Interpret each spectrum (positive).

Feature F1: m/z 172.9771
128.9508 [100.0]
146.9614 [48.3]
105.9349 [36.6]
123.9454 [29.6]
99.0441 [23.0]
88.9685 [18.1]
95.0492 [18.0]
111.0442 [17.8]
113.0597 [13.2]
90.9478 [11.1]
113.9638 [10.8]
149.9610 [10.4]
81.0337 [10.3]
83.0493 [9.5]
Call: Reads as iron adduct ion (FeC4H7NO3+). Eluted at 0.9 min.

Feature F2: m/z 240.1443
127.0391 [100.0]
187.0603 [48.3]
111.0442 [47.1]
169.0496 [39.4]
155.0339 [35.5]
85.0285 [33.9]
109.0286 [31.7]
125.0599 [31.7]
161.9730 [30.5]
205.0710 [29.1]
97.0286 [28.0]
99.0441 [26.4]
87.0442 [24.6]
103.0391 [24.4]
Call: Best ion formula, uncertain: C9H22NO6+. The call may need more than this one scan. Eluted at 0.9 min.
Peak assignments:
  85.0285 C4H5O2+
  87.0442 C4H7O2+
  97.0286 C5H5O2+
  99.0441 C5H7O2+
  103.0391 C4H7O3+
  109.0286 C6H5O2+
  111.0442 C6H7O2+
  125.0599 C7H9O2+
  127.0391 C6H7O3+

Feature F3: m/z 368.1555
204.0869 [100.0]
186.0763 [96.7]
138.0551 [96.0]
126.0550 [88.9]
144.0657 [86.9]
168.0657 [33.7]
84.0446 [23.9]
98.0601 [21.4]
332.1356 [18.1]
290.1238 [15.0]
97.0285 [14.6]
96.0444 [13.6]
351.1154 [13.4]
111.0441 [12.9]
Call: [M+H]+ of C14H25NO10; a weak lead is CC(=O)NC1C(OC2OC(C)C(O)C(O)C2O)OC(CO)C(O)C1O or something close to it. Eluted at 0.9 min.
Peak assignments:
  84.0446 C4H6NO+
  96.0444 C5H6NO+
  97.0285 C5H5O2+
  98.0601 C5H8NO+
  111.0441 C6H7O2+
  126.0550 C6H8NO2+
  138.0551 C7H8NO2+
  144.0657 C6H10NO3+
  168.0657 C8H10NO3+
  186.0763 C8H12NO4+
  204.0869 C8H14NO5+
  290.1238 C12H20NO7+ (C2H6O3 lost)

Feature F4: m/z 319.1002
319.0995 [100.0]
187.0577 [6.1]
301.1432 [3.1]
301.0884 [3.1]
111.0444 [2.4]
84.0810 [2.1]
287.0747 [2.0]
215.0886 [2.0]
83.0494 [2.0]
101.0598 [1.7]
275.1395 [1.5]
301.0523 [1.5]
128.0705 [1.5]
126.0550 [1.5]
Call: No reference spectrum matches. No formula scored well. Neutral losses: CH4O to 287.0747, C5H8O4 to 187.0577. Low-mass fragments fit 128.0705 C6H10NO2+, 126.0550 C6H8NO2+, 111.0444 C6H7O2+, 101.0598 C5H9O2+, 84.0810 C5H10N+, 83.0494 C5H7O+. Often a marker: 84.0810 (lysine or pipecolate immonium); isomers are possible. Eluted at 0.9 min.

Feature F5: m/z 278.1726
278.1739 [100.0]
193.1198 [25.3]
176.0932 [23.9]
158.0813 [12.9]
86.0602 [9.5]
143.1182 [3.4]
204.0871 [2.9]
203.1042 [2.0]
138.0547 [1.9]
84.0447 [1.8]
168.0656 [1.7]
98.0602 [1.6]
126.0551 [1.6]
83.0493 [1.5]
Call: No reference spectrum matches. No formula scored well. Low-mass fragments fit 158.0813 C7H12NO3+, 143.1182 C7H15N2O+, 126.0551 C6H8NO2+, 98.0602 C5H8NO+, 86.0602 C4H8NO+, 84.0447 C4H6NO+, 83.0493 C5H7O+. Eluted at 0.9 min.

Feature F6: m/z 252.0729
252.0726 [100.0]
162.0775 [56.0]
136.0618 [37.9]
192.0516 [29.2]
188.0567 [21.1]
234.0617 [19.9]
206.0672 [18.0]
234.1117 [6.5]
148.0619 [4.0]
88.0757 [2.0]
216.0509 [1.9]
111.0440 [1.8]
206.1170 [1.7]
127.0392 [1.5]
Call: [M+H]+ of C9H9N5O4, probably 2-(9H-purin-6-ylamino)butanedioic acid, O=C(O)CC(Nc1ncnc2[nH]cnc12)C(=O)O. Likely class: Carboxylic acids and derivatives. Eluted at 0.9 min.
Peak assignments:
  136.0618 C5H6N5+ protonated adenine
  148.0619 C6H6N5+
  162.0775 C7H8N5+ (C2H2O4 lost)
  188.0567 C8H6N5O+ (CH2O2 + H2O lost)
  192.0516 C7H6N5O2+ (piece *C(Nc1ncnc2[nH]cnc12)C(=O)O)
  206.0672 C8H8N5O2+ (CH2O2 lost)
  234.0617 C9H8N5O3+ (H2O lost)
  252.0726 C9H10N5O4+ (precursor)
Possible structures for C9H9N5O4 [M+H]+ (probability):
  2-(9H-purin-6-ylamino)butanedioic acid, O=C(O)CC(Nc1ncnc2[nH]cnc12)C(=O)O 0.70
  not listed 0.30

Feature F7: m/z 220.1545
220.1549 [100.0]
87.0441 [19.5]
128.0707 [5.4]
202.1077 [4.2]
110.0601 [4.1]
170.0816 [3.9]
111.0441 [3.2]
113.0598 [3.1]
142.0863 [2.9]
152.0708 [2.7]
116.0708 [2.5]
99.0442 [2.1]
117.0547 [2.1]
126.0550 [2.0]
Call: C10H22NO4+; most likely C10H21NO4 as [M+H]+. No structure assigned. A better scan would help confirm this. Eluted at 0.9 min.
Peak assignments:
  87.0441 C4H7O2+
  99.0442 C5H7O2+
  110.0601 C6H8NO+
  111.0441 C6H7O2+
  113.0598 C6H9O2+
  116.0708 C5H10NO2+
  117.0547 C5H9O3+
  142.0863 C7H12NO2+ (C3H10O2 lost)
  220.1549 C10H22NO4+ (precursor)
Possible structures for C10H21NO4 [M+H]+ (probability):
  6-[bis(2-hydroxyethyl)amino]hexanoic acid, O=C(O)CCCCCN(CCO)CCO 0.20
  not listed 0.80

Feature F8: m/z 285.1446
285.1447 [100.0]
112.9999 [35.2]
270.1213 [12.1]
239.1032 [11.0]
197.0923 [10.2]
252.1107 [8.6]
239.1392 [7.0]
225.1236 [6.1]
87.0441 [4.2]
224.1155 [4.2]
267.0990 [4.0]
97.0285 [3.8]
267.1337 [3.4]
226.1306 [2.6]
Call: Best ion formula, uncertain: C13H21N2O5+. Eluted at 0.9 min.
Peak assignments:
  87.0441 C4H7O2+
  97.0285 C5H5O2+
  197.0923 C9H13N2O3+ (C4H8O2 lost)
  224.1155 C11H16N2O3+•
  225.1236 C11H17N2O3+ (C2H4O2 lost)
  239.1032 C11H15N2O4+ (C2H6O lost)
  239.1392 C12H19N2O3+ (CH2O2 lost)
  252.1107 C12H16N2O4+•
  267.1337 C13H19N2O4+ (H2O lost)
  270.1213 C12H18N2O5+•
  285.1447 C13H21N2O5+ (precursor)
Possible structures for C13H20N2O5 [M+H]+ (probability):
  Palythene, CC=CNC1=C(OC)C(=NCC(=O)O)CC(O)(CO)C1 0.10
  not listed 0.90

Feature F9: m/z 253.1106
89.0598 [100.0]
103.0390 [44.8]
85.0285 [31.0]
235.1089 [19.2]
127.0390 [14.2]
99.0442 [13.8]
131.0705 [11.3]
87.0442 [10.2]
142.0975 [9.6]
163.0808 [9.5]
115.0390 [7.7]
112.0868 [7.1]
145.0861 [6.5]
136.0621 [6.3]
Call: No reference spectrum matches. Tentative formulas, best first: C10H21O5S+, score 0.14. Low-mass fragments fit 145.0861 C7H13O3+, 142.0975 C6H12N3O+, 131.0705 C6H11O3+, 112.0868 C5H10N3+, 103.0390 C4H7O3+, 89.0598 C4H9O2+, 87.0442 C4H7O2+. Often a marker: 89.0598 (polyethylene glycol unit); isomers are possible. Eluted at 0.9 min.

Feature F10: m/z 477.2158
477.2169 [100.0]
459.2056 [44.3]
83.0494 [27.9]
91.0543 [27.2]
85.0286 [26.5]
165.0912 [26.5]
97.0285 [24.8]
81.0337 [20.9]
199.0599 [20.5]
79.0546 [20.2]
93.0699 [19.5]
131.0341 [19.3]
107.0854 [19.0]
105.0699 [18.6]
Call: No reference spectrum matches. Tentative formulas, best first: C22H39O7P2+, score 0.54; C22H37O9S+, score 0.23. The first would be C22H38O7P2 as [M+H]+. Under C22H39O7P2+: fragments: 459.2056 C22H37O6P2+, 165.0912 C10H13O2+, 131.0341 C5H7O4+, 107.0854 C8H11+, 105.0699 C8H9+, 97.0285 C5H5O2+, 93.0699 C7H9+, 91.0543 C7H7+, 85.0286 C4H5O2+, 83.0494 C5H7O+, 81.0337 C5H5O+, 79.0546 C6H7+. Neutral losses: H2O to 459.2056. Eluted at 1.0 min.

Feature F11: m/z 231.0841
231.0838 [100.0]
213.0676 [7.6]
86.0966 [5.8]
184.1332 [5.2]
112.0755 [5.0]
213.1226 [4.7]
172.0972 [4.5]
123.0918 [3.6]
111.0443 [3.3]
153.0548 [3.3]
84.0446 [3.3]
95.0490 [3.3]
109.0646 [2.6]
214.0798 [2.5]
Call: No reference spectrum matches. No formula scored well. Low-mass fragments fit 123.0918 C7H11N2+, 112.0755 C6H10NO+, 95.0490 C6H7O+, 84.0446 C4H6NO+. Often a marker: 84.0446 (glutamate or glutamine fragment); isomers are possible. Eluted at 1.0 min.

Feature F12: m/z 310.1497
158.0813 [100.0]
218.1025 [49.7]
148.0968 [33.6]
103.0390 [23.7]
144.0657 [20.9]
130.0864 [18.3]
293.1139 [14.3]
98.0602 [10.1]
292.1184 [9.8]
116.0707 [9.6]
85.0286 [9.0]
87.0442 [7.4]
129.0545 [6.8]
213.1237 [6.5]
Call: C12H24NO8+; most likely C12H23NO8 as [M+H]+. No structure assigned. Eluted at 1.0 min.
Peak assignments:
  85.0286 C4H5O2+
  87.0442 C4H7O2+
  98.0602 C5H8NO+
  103.0390 C4H7O3+
  116.0707 C5H10NO2+
  129.0545 C6H9O3+
  130.0864 C6H12NO2+
  144.0657 C6H10NO3+
  148.0968 C6H14NO3+
  158.0813 C7H12NO3+
  218.1025 C9H16NO5+ (C3H8O3 lost)
Possible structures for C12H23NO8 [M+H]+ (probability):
  COC1OC(CC2(CO)NCC(O)C2O)C(O)C(O)C1O 0.07
  COC1OC(CN2CC(O)C(O)C2CO)C(O)C(O)C1O 0.05
  not listed 0.88

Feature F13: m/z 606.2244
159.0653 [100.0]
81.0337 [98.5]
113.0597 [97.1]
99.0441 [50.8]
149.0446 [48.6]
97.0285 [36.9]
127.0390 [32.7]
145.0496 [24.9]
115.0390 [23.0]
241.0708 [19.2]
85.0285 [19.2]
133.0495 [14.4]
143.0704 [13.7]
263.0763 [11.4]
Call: C22H40NO18+; most likely C22H36O18 as [M+NH4]+. No structure assigned. Eluted at 1.0 min.
Peak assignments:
  81.0337 C5H5O+
  85.0285 C4H5O2+
  97.0285 C5H5O2+
  99.0441 C5H7O2+
  113.0597 C6H9O2+
  115.0390 C5H7O3+
  127.0390 C6H7O3+
  133.0495 C5H9O4+
  143.0704 C7H11O3+
  145.0496 C6H9O4+
  149.0446 C5H9O5+
  159.0653 C7H11O4+
  241.0708 C11H13O6+
  263.0763 C10H15O8+

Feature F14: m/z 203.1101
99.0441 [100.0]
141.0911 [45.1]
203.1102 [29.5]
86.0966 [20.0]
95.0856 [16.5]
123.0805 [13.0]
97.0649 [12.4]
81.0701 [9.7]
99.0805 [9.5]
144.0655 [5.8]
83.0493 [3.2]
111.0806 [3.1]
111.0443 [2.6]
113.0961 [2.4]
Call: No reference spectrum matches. No formula scored well. Low-mass fragments fit 141.0911 C8H13O2+, 99.0805 C6H11O+, 99.0441 C5H7O2+, 97.0649 C6H9O+, 95.0856 C7H11+, 81.0701 C6H9+. Eluted at 1.0 min.

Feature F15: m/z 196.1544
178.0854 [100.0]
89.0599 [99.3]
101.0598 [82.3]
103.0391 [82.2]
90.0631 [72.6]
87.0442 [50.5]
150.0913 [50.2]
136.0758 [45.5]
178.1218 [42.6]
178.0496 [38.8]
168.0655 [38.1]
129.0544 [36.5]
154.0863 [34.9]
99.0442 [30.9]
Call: Best ion formula, uncertain: C8H22NO4+. A better scan would help confirm this. Eluted at 1.1 min.

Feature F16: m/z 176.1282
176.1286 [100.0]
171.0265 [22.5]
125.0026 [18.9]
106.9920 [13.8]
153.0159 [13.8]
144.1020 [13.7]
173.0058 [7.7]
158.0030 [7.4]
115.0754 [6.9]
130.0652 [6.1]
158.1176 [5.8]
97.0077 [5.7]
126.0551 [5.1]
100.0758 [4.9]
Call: Composition C8H18NO3+; not identified further. A better scan would help confirm this. Eluted at 1.1 min.

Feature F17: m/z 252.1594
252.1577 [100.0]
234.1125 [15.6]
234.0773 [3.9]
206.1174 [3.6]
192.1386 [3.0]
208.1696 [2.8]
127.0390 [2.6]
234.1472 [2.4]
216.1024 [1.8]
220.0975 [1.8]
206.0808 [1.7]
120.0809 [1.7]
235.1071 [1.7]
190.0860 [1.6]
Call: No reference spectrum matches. No formula scored well. Neutral losses: CO2 to 208.1696, C2H6O to 206.1174, C2H4O2 to 192.1386. Low-mass fragments fit 127.0390 C6H7O3+, 120.0809 C8H10N+. Eluted at 1.1 min.

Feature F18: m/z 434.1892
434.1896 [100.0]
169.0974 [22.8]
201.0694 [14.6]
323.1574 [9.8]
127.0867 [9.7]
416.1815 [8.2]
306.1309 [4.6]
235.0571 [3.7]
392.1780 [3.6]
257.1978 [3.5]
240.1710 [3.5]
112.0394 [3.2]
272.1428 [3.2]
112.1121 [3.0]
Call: C17H32N5O4S2+; most likely C17H31N5O4S2 as [M+H]+. No structure assigned. Likely class: Carboxylic acids and derivatives. Eluted at 1.1 min.
Peak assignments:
  112.0394 C5H6NO2+
  112.1121 C7H14N+
  127.0867 C6H11N2O+
  169.0974 C8H13N2O2+
  240.1710 C12H22N3O2+
  257.1978 C12H25N4O2+
  272.1428 C12H22N3O2S+
  306.1309 C12H24N3O2S2+
  323.1574 C12H27N4O2S2+
  392.1780 C15H30N5O3S2+ (C2H2O lost)
  434.1896 C17H32N5O4S2+ (precursor)

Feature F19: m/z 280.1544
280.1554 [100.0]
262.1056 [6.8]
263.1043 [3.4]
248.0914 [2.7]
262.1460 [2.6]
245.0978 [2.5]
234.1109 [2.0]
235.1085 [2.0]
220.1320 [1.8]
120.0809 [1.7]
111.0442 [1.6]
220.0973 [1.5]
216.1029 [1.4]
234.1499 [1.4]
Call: Best ion formula, uncertain: C15H22NO4+. Eluted at 1.2 min.
Peak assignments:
  111.0442 C6H7O2+
  120.0809 C8H10N+
  216.1029 C13H14NO2+ (C2H8O2 lost)
  220.0973 C12H14NO3+ (C3H8O lost)
  234.1499 C14H20NO2+ (CH2O2 lost)
  280.1554 C15H22NO4+ (precursor)

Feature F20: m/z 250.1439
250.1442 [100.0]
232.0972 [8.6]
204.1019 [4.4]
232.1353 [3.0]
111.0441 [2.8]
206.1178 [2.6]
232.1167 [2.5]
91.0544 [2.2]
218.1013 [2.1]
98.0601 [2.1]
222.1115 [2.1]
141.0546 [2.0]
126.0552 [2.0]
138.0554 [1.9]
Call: Composition C14H20NO3+; not identified further. Eluted at 1.2 min.
Peak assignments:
  91.0544 C7H7+
  98.0601 C5H8NO+
  111.0441 C6H7O2+
  126.0552 C6H8NO2+
  138.0554 C7H8NO2+
  141.0546 C7H9O3+
  204.1019 C12H14NO2+ (C2H6O lost)
  206.1178 C12H16NO2+ (C2H4O lost)
  250.1442 C14H20NO3+ (precursor)

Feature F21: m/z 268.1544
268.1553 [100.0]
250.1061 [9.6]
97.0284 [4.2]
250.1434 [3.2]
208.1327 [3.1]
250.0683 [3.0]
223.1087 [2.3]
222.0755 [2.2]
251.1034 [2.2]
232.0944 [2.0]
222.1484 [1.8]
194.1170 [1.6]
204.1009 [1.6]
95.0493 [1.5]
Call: Best ion formula, uncertain: C14H22NO4+. Eluted at 1.2 min.
Peak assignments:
  95.0493 C6H7O+
  97.0284 C5H5O2+
  194.1170 C11H16NO2+ (C3H6O2 lost)
  208.1327 C12H18NO2+ (C2H4O2 lost)
  222.1484 C13H20NO2+ (CH2O2 lost)
  250.1434 C14H20NO3+ (H2O lost)
  268.1553 C14H22NO4+ (precursor)

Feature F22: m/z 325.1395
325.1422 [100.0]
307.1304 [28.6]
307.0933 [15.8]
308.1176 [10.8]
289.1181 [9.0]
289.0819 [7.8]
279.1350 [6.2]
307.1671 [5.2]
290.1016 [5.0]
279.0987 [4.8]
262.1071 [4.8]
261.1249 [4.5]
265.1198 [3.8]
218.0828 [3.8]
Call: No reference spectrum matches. No formula scored well. Neutral losses: H2O + NH3 to 290.1016, 2 H2O to 289.1181, CH2O2 to 279.1350, C2H6O to 279.0987. Eluted at 1.2 min.

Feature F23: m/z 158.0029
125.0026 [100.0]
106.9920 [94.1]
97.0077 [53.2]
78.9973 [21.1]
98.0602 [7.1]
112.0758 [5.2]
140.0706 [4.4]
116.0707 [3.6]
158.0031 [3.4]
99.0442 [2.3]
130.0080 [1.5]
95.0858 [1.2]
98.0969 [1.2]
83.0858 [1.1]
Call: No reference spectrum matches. No formula scored well. Eluted at 1.2 min.

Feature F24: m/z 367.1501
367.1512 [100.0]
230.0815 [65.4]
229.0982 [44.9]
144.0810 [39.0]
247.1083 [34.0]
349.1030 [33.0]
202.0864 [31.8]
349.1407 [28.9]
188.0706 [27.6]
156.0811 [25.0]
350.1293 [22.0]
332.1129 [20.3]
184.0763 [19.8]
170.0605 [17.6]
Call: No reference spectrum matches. No formula scored well. Neutral losses: H2O to 349.1407, H2O + NH3 to 332.1129. Low-mass fragments fit 156.0811 C11H10N+, 144.0810 C10H10N+. Eluted at 1.3 min.

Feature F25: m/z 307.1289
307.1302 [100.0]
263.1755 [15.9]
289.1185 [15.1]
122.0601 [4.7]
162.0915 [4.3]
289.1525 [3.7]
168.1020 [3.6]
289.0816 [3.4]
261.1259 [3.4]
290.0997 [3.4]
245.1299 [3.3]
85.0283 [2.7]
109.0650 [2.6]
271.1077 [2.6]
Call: Best ion formula, uncertain: C15H19N2O5+. May be an in-source fragment. Eluted at 1.3 min.
Peak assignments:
  85.0283 C4H5O2+
  109.0650 C7H9O+
  122.0601 C7H8NO+
  162.0915 C10H12NO+
  168.1020 C9H14NO2+
  271.1077 C15H15N2O3+ (2 H2O lost)
  289.1185 C15H17N2O4+ (H2O lost)
  307.1302 C15H19N2O5+ (precursor)

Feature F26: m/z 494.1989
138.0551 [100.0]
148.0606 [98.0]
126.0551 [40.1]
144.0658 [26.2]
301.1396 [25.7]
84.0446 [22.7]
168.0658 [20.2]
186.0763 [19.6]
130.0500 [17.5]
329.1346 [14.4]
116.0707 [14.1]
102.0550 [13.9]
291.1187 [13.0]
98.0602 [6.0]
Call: [M+H]+ of C19H31N3O12; a weak lead is CC(=O)NC1C(O)OC(CO)C(O)C1OC(C)C(=O)NC(C)C(=O)NC(CCC(=O)O)C(=O)O or something close to it. Eluted at 1.4 min.
Peak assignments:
  84.0446 C4H6NO+
  98.0602 C5H8NO+
  102.0550 C4H8NO2+
  116.0707 C5H10NO2+
  126.0551 C6H8NO2+
  130.0500 C5H8NO3+
  138.0551 C7H8NO2+
  144.0658 C6H10NO3+
  148.0606 C5H10NO4+
  168.0658 C8H10NO3+
  186.0763 C8H12NO4+
  291.1187 C11H19N2O7+
  301.1396 C13H21N2O6+
  329.1346 C14H21N2O7+
Possible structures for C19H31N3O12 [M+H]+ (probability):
  CC(=O)NC1C(O)OC(CO)C(O)C1OC(C)C(=O)NC(C)C(=O)NC(CCC(=O)O)C(=O)O 0.59
  not listed 0.41

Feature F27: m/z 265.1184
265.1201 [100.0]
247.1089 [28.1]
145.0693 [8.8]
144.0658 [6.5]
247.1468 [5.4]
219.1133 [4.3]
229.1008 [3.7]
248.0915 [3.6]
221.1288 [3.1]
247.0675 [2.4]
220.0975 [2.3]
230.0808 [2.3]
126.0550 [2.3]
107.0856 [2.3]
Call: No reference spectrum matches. No formula scored well. Neutral losses: NH3 to 248.0915, H2O to 247.1089, CO2 to 221.1288, CH2O2 to 219.1133. Low-mass fragments fit 144.0658 C6H10NO3+, 126.0550 C6H8NO2+, 107.0856 C8H11+. Eluted at 1.4 min.

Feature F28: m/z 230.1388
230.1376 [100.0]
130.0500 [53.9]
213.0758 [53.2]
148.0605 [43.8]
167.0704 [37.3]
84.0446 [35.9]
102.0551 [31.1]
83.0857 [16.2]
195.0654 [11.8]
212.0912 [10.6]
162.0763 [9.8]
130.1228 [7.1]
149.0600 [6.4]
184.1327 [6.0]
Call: [M+H]+ of C11H19NO4; a weak lead is 2-(cyclohexylamino)pentanedioic acid, O=C(O)CCC(NC1CCCCC1)C(=O)O or something close to it. Eluted at 1.4 min.
Peak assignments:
  83.0857 C6H11+
  84.0446 C4H6NO+
  102.0551 C4H8NO2+
  130.0500 C5H8NO3+
  130.1228 C7H16NO+
  148.0605 C5H10NO4+ (C6H10 lost)
  149.0600 C9H9O2+ (C2H11NO2 lost)
  162.0763 C6H12NO4+ (C5H8 lost)
  167.0704 C9H11O3+ (C2H9NO lost)
  184.1327 C10H18NO2+ (CH2O2 lost)
  230.1376 C11H20NO4+ (precursor)
Possible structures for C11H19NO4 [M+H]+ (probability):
  2-(cyclohexylamino)pentanedioic acid, O=C(O)CCC(NC1CCCCC1)C(=O)O 0.18
  not listed 0.82

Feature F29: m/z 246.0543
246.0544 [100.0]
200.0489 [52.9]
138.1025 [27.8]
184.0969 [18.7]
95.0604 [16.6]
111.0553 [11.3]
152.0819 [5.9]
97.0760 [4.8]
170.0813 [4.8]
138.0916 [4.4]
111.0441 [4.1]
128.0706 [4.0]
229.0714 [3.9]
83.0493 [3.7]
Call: Best ion formula, uncertain: C8H12N3O4S+. Eluted at 1.4 min.
Peak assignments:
  83.0493 C5H7O+
  95.0604 C5H7N2+
  97.0760 C5H9N2+
  111.0441 C6H7O2+
  111.0553 C5H7N2O+
  128.0706 C6H10NO2+
  138.1025 C7H12N3+
  152.0819 C7H10N3O+ (CH2O3S lost)
  170.0813 C8H12NO3+ (N2OS lost)
  200.0489 C7H10N3O2S+ (CH2O2 lost)
  246.0544 C8H12N3O4S+ (precursor)

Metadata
Source given for the study: environmental samples
Mass spectrometer: Q Exactive
Study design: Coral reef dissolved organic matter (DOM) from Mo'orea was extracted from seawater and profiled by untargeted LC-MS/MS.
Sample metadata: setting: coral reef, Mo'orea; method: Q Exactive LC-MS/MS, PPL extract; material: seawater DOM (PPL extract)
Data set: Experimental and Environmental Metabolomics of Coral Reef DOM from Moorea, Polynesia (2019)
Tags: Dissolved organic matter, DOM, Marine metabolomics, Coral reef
